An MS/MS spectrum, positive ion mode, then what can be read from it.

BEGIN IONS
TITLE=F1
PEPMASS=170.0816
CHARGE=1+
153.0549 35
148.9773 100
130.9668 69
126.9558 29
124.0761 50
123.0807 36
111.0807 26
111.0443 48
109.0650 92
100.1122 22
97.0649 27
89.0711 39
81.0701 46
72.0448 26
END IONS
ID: Ion formula probably C8H12NO3+. Observed at 0.5 min.
